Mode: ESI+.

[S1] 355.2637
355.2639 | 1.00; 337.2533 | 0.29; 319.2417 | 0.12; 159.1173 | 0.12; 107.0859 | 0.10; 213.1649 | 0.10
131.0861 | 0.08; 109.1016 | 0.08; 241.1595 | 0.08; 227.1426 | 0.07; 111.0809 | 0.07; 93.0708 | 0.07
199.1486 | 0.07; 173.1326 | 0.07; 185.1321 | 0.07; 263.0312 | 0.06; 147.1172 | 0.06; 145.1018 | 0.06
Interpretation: Likely 3a,7k-chenodeoxy-cholic-acid, CC(CCC(=O)O)C1CCC2C3C(=O)CC4CC(O)CCC4(C)C3CCC12C or a close isomer (C24H38O4, [M+H-2H2O]+). Class: Steroids and steroid derivatives. RT = 611 s.
Structure candidates for C24H38O4 [M+H-2H2O]+, most likely first: 3a,7k-chenodeoxy-cholic-acid, CC(CCC(=O)O)C1CCC2C3C(=O)CC4CC(O)CCC4(C)C3CCC12C (0.30); 3beta-Hydroxy-11-oxo-5beta-cholan-24-oic Acid, CC(CCC(=O)O)C1CCC2C3CCC4CC(O)CCC4(C)C3C(=O)CC12C (0.10); 12alpha-hydroxy-3-oxo-5beta-cholan-24-oate, CC(CCC(=O)O)C1CCC2C3CCC4CC(=O)CCC4(C)C3CC(O)C12C (0.10); 7-Ketoisodeoxycholic acid, CC(CCC(=O)O)C1CCC2C3C(=O)CC4CCCCC4(C)C3CC(O)C12C (0.08); CC(CCC(=O)O)C1CCC2C3CC(=O)C4CC(O)CCC4(C)C3CCC12C (0.04); none of these (0.38)
Peak formulas, by exact mass: 355.2639: precursor; 337.2533: C24H33O+ (H2O lost); 241.1595: C17H21O+; 213.1649: C16H21+; 199.1486: C15H19+; 185.1321: C14H17+; 173.1326: C13H17+; 159.1173: C12H15+; 147.1172: C11H15+; 145.1018: C11H13+; 131.0861: C10H11+; 111.0809: C7H11O+; 109.1016: C8H13+; 107.0859: C8H11+; 93.0708: C7H9+

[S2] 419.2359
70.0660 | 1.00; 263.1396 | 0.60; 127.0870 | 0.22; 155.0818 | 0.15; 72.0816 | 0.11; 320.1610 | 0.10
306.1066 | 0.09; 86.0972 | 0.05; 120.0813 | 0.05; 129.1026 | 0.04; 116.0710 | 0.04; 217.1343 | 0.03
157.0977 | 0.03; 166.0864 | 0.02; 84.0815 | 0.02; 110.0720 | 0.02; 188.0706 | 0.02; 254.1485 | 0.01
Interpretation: Fragments with one fitting formula: 155.0818 C7H11N2O2+, 127.0870 C6H11N2O+, 86.0972 C5H12N+. No confident formula. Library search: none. RT = 257 s

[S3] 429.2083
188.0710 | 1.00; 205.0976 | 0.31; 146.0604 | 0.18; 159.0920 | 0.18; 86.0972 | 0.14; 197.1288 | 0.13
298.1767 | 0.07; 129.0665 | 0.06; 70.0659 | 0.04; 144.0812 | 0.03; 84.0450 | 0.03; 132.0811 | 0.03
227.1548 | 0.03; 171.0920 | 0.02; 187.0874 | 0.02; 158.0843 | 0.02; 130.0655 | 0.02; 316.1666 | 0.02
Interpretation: Fragments with one fitting formula: 159.0920 C10H11N2+, 129.0665 C5H9N2O2+, 86.0972 C5H12N+. No confident formula. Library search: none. RT = 390 s

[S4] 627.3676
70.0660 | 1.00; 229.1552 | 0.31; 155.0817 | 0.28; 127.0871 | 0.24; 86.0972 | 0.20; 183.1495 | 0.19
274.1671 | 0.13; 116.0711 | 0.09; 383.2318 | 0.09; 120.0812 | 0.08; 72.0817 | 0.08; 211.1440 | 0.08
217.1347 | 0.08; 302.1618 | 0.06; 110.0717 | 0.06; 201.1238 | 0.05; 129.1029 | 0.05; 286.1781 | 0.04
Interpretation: Fragments with one fitting formula: 155.0817 C7H11N2O2+, 127.0871 C6H11N2O+, 120.0812 C8H10N+, 116.0711 C5H10NO2+, 110.0717 C5H8N3+, 86.0972 C5H12N+. No confident formula. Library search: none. RT = 341 s

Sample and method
Organism: Bacteroides thetaiotaomicron
Instrument: Q Exactive
Strain: VPI-5482
Treatment: no chemical mixture (control)
Method: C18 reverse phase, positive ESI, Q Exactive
Extract: methanol-water 1:1
Time: 18 h
Dataset: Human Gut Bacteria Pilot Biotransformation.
Tags: biotransformation, hamburger
Repository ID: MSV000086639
